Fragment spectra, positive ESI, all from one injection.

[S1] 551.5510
m/z 81.070 | abundance 23 / m/z 95.085 | abundance 30 / m/z 268.264 | abundance 94 | label C17H34NO+ / m/z 281.296 | abundance 68 / m/z 282.279 | abundance 1000 | label C18H36NO+ / m/z 285.293 | abundance 29 / m/z 295.311 | abundance 439 | label C19H39N2+ / m/z 296.295 | abundance 839 | label C19H38NO+ / m/z 299.306 | abundance 53 | label C18H39N2O+ / m/z 309.327 | abundance 23 / m/z 310.310 | abundance 78 | label C20H40NO+ / m/z 313.322 | abundance 206 | label C19H41N2O+ / m/z 327.333 | abundance 21 / m/z 512.416 | abundance 24
Tentatively N-[2-(hexadecanoylamino)ethyl]heptadecanamide, CCCCCCCCCCCCCCCCC(=O)NCCNC(=O)CCCCCCCCCCCCCCC or a related isomer (C35H70N2O2, [M+H]+). (p = 0.57). Eluted at 1093 s.
Structure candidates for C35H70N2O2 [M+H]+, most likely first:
- N-[2-(hexadecanoylamino)ethyl]heptadecanamide, CCCCCCCCCCCCCCCCC(=O)NCCNC(=O)CCCCCCCCCCCCCCC, p=0.57
- N-[3-(hexadecanoylamino)propyl]hexadecanamide, CCCCCCCCCCCCCCCC(=O)NCCCNC(=O)CCCCCCCCCCCCCCC, p=0.08
- other, p=0.35

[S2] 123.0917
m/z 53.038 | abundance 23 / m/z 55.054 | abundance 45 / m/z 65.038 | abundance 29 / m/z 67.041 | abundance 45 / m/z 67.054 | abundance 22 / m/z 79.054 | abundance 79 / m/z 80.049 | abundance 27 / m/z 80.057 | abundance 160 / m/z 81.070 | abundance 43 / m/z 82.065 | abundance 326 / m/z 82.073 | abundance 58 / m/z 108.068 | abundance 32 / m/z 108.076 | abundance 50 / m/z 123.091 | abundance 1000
Small ions: 82.065 C5H8N+, 81.070 C6H9+, 80.049 C5H6N+, 79.054 C6H7+, 67.054 C5H7+, 65.038 C5H5+, 55.054 C4H7+, 53.038 C4H5+. Formula: undetermined. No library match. Eluted at 1102 s.

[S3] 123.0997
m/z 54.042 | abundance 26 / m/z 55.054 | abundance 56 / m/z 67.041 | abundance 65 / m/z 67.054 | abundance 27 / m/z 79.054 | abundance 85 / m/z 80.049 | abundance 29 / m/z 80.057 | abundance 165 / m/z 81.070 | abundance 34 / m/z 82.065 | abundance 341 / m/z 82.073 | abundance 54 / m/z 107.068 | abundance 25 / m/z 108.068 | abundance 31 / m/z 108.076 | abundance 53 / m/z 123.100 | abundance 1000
Formula: undetermined. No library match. Eluted at 1102 s.

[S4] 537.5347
m/z 251.135 | abundance 22 / m/z 281.295 | abundance 178 | label C18H37N2+ / m/z 282.279 | abundance 1000 | label C18H36NO+ / m/z 299.306 | abundance 105 | label C18H39N2O+ / m/z 379.256 | abundance 26
Tentatively N-[2-(hexadecanoylamino)ethyl]hexadecanamide, CCCCCCCCCCCCCCCC(=O)NCCNC(=O)CCCCCCCCCCCCCCC or a related isomer (C34H68N2O2, [M+H]+). (p = 0.50). Eluted at 1103 s.
Structure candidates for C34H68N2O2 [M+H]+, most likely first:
- N-[2-(hexadecanoylamino)ethyl]hexadecanamide, CCCCCCCCCCCCCCCC(=O)NCCNC(=O)CCCCCCCCCCCCCCC, p=0.43
- other, p=0.57

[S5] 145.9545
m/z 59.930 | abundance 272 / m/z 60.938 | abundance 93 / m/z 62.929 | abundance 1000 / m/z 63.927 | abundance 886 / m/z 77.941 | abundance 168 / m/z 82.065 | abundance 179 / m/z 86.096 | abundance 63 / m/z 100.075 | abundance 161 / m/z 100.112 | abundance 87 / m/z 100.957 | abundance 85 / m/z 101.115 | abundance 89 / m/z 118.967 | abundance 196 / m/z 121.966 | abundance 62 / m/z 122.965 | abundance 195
Reads as inorganic or metal-containing ion. (p = 0.80). Eluted at 1108 s.

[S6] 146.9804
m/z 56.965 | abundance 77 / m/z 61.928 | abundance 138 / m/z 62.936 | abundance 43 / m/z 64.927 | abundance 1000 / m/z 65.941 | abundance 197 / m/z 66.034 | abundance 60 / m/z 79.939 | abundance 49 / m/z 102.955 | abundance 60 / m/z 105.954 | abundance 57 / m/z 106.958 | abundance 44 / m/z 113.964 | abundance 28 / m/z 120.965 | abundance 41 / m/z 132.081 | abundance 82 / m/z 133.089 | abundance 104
Reads as inorganic or metal-containing ion. (p = 0.80). Eluted at 1108 s.

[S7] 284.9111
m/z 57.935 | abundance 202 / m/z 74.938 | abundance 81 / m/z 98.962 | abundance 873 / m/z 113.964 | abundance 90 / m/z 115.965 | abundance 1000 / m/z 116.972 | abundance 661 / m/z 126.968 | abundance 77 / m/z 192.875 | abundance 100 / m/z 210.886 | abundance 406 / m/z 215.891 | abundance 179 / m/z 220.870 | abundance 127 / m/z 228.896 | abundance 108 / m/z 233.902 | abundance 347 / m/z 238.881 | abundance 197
Reads as inorganic or metal-containing ion. (p = 0.80). Eluted at 1109 s.

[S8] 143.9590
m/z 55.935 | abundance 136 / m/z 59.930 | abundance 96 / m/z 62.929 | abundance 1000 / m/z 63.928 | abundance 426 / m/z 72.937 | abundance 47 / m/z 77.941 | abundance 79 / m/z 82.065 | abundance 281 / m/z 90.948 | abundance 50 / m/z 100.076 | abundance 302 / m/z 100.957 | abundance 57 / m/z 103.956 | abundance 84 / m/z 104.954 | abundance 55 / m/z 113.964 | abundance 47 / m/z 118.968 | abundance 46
Reads as inorganic or metal-containing ion. (p = 0.80). Eluted at 1109 s.

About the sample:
Source: Piper
Instrument: Orbitrap ID-X
Preparation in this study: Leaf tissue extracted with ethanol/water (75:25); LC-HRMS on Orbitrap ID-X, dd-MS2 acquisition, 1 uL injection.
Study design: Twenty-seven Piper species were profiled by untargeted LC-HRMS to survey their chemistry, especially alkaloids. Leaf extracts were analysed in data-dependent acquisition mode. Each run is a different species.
Extract: ethanol/water 75:25
Material: leaf
Method: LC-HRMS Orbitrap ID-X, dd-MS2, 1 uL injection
Dataset: Piper Plants LC-HRMS Screening
Tags: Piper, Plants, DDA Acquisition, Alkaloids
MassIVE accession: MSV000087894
